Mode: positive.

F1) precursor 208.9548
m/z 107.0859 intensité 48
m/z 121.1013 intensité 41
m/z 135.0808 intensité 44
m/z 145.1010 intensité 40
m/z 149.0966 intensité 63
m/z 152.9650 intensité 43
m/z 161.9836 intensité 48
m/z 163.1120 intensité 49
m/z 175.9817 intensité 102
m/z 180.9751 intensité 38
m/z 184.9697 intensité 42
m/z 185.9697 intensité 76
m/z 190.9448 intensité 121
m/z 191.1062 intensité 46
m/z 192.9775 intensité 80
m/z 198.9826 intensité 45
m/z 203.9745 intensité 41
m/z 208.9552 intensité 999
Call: Reads as inorganic or metal-containing ion. Estimated probability 0.80. RT = 32 s

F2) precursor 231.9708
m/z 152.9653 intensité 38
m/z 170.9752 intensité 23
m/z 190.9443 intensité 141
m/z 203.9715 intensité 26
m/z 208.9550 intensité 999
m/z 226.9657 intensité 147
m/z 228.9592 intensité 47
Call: Reads as inorganic or metal-containing ion. Estimated probability 0.80. RT = 32 s

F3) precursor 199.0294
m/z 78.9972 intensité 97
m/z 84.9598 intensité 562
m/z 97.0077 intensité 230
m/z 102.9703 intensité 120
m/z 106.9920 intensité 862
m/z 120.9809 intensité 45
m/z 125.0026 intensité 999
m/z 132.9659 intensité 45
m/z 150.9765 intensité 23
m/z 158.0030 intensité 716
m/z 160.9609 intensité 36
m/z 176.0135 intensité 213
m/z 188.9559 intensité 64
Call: Likely calcium adduct ion: CaC8H7N4+. Estimated probability 0.72. RT = 33 s

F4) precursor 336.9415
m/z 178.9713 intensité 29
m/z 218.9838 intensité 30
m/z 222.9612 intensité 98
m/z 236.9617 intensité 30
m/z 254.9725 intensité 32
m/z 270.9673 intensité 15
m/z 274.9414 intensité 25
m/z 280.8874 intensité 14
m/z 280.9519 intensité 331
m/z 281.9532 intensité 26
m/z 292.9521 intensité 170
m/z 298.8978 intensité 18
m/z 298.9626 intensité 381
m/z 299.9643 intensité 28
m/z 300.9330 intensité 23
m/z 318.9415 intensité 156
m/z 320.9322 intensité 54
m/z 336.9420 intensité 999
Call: Reads as inorganic or metal-containing ion. Estimated probability 0.80. RT = 34 s

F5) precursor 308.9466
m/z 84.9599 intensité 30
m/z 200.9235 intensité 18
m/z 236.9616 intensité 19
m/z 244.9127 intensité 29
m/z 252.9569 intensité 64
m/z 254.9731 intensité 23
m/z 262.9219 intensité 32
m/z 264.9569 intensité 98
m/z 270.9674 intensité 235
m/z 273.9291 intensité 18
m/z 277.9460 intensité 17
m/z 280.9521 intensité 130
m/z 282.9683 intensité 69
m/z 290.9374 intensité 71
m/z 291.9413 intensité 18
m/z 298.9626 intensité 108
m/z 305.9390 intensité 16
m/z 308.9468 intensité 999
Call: Reads as inorganic or metal-containing ion. Estimated probability 0.80. RT = 34 s

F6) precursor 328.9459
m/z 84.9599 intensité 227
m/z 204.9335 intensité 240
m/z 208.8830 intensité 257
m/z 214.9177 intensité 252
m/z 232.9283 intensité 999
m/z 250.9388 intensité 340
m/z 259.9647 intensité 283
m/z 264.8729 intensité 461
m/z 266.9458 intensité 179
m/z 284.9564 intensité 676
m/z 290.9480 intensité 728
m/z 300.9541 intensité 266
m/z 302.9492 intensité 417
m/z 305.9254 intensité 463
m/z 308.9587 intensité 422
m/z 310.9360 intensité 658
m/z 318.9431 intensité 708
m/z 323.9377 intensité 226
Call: Reads as inorganic or metal-containing ion. Estimated probability 0.80. RT = 34 s

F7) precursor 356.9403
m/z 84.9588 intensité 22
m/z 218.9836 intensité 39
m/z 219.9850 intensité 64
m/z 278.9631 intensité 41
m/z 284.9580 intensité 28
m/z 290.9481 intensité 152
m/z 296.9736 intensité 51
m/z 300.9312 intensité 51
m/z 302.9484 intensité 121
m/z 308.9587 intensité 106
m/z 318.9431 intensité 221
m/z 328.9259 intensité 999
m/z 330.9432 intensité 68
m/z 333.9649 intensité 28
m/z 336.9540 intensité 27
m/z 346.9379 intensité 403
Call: Reads as inorganic or metal-containing ion. Estimated probability 0.80. RT = 34 s

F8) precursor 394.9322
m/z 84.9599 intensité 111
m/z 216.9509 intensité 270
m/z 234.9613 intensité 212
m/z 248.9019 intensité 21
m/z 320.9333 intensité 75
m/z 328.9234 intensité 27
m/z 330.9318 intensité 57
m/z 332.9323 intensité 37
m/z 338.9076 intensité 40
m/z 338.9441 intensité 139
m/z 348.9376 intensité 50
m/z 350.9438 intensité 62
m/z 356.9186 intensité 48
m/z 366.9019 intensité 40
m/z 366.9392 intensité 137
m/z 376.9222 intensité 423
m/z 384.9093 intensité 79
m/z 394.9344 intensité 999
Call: Reads as inorganic or metal-containing ion. Estimated probability 0.80. RT = 35 s

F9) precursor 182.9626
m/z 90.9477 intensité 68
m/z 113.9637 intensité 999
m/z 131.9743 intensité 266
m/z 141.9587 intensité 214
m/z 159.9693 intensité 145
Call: Reads as inorganic or metal-containing ion. Estimated probability 0.80. RT = 35 s

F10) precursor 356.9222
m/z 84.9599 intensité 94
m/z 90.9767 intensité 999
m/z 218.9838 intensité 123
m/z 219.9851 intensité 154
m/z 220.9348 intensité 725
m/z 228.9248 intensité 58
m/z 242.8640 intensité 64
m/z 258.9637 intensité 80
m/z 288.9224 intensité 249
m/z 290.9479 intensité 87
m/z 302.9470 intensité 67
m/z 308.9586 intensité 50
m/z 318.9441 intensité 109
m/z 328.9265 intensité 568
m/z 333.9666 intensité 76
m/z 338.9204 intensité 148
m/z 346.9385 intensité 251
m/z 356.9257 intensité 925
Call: Reads as inorganic or metal-containing ion. Estimated probability 0.80. RT = 36 s

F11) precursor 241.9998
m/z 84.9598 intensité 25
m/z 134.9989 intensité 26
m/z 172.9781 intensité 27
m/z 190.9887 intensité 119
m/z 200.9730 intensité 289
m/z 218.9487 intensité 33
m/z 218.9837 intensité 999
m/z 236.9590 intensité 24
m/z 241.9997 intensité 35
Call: Reads as inorganic or metal-containing ion. Estimated probability 0.80. RT = 36 s

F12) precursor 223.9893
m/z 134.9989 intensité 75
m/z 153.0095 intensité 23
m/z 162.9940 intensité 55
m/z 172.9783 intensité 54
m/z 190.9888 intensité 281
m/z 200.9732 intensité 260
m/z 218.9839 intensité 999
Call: Reads as metal adduct ion. Estimated probability 0.58. RT = 36 s

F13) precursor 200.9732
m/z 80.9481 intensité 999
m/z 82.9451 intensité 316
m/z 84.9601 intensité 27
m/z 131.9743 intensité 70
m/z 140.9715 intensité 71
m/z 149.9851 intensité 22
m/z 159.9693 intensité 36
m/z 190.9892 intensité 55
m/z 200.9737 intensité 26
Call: Reads as inorganic or metal-containing ion. Estimated probability 0.80. RT = 36 s

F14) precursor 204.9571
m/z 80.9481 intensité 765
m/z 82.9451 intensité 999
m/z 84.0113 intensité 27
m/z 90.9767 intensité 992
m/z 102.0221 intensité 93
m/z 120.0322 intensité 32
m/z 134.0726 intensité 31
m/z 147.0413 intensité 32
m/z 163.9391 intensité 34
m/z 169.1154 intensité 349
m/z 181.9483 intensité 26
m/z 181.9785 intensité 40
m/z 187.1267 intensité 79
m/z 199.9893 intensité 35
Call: Reads as inorganic or metal-containing ion. Estimated probability 0.80. RT = 37 s

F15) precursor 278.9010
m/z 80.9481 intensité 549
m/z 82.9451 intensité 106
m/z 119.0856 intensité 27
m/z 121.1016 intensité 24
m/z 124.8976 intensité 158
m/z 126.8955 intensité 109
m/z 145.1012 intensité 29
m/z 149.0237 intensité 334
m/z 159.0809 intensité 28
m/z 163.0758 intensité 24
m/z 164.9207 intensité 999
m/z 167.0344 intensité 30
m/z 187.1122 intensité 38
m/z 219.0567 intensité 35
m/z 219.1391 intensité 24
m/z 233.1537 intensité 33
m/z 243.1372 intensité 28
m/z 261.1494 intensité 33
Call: Reads as inorganic or metal-containing ion. Estimated probability 0.80. RT = 38 s

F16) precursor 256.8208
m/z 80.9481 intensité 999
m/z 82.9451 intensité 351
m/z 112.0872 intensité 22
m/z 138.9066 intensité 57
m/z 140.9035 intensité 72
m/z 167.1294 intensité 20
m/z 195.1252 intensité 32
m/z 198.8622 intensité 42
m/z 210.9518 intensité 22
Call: Reads as inorganic or metal-containing ion. Estimated probability 0.80. RT = 39 s

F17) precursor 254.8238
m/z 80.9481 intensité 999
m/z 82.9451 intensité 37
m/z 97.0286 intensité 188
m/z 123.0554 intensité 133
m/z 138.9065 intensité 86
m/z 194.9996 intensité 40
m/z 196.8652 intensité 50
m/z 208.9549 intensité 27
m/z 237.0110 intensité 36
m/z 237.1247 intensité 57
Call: Likely salt cluster ion: Cl4Na5+. Estimated probability 0.96. RT = 39 s

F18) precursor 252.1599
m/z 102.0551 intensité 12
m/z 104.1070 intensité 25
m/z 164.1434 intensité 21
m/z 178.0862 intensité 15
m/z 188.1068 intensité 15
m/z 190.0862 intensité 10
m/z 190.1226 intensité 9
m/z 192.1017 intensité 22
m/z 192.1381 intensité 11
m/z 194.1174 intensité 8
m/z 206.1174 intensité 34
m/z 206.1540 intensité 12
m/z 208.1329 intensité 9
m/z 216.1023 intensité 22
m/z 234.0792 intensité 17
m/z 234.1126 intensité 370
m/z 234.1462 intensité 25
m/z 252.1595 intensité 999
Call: Best ion formula, uncertain: C14H22NO3+. RT = 42 s

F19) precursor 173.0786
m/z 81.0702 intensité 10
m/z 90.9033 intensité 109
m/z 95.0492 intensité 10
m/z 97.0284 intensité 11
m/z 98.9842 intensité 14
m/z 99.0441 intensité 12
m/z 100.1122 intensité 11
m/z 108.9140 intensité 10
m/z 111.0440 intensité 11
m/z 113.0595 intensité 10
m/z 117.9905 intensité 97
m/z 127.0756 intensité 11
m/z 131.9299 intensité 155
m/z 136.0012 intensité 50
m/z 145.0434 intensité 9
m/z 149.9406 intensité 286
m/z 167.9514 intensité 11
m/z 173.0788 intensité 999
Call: Reads as inorganic or metal-containing ion. This scan alone may not settle the call. Estimated probability 0.78. RT = 42 s

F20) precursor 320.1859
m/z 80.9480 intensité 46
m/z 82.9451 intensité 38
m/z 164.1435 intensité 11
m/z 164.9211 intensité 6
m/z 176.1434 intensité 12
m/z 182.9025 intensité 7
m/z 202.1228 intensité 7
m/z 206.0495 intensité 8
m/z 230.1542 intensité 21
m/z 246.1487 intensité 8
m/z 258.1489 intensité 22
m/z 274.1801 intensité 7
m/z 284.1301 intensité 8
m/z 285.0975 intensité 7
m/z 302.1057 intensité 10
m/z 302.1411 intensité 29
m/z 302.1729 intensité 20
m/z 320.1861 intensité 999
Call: Best ion formula, uncertain: C18H26NO4+. This scan alone may not settle the call. RT = 45 s

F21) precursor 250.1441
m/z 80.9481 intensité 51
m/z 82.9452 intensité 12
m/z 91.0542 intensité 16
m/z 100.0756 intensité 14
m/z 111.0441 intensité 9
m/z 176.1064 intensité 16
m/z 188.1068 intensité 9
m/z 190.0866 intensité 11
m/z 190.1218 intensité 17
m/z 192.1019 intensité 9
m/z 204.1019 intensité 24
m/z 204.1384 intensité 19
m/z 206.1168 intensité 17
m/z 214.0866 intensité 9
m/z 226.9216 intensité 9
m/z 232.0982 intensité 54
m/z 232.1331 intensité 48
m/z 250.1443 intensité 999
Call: Best ion formula, uncertain: C14H20NO3+. Estimated probability 0.89. RT = 45 s.
Assigned peaks: 91.0542 C7H7+; 100.0756 C5H10NO+; 111.0441 C6H7O2+; 176.1064 C11H14NO+; 188.1068 C12H14NO+; 190.0866 C11H12NO2+; 190.1218 C12H16NO+; 192.1019 C11H14NO2+; 204.1019 C12H14NO2+; 204.1384 C13H18NO+; 206.1168 C12H16NO2+; 232.1331 C14H18NO2+; 250.1443 precursor

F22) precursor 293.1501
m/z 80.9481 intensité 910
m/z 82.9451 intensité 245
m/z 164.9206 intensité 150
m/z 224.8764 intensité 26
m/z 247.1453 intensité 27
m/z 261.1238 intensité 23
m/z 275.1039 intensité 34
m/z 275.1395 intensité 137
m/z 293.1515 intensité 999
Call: The ion is C15H21N2O4+. This scan alone may not settle the call. RT = 45 s

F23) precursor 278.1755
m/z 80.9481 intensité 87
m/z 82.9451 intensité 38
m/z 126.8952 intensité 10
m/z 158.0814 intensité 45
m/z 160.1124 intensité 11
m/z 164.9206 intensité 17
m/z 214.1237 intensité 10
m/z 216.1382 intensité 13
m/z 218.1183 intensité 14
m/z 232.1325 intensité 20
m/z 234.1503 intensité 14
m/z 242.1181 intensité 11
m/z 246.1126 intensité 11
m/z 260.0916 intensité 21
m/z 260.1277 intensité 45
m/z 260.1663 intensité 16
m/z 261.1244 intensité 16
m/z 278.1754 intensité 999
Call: Best ion formula, uncertain: C16H24NO3+. RT = 46 s

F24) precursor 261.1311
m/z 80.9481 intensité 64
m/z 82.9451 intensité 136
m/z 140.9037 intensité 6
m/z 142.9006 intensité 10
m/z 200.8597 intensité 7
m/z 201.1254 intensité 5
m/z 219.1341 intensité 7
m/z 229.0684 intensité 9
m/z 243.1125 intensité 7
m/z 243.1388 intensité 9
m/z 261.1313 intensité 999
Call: Reads as inorganic or metal-containing ion. Estimated probability 0.80. RT = 47 s

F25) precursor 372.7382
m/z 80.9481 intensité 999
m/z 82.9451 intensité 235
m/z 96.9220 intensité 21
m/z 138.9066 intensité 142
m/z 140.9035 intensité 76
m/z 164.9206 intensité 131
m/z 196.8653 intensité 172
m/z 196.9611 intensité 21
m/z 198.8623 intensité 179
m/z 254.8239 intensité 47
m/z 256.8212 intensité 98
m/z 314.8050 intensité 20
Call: Reads as inorganic or metal-containing ion. Estimated probability 0.80. RT = 47 s

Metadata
Source given for the study: environmental samples
MS platform: Q Exactive
Study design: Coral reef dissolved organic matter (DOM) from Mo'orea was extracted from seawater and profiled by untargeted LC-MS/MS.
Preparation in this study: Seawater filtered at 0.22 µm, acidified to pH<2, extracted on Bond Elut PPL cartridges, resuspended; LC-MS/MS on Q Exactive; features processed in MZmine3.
Sample metadata: material: seawater DOM (PPL extract); method: Q Exactive LC-MS/MS, PPL extract; setting: coral reef, Mo'orea
Title: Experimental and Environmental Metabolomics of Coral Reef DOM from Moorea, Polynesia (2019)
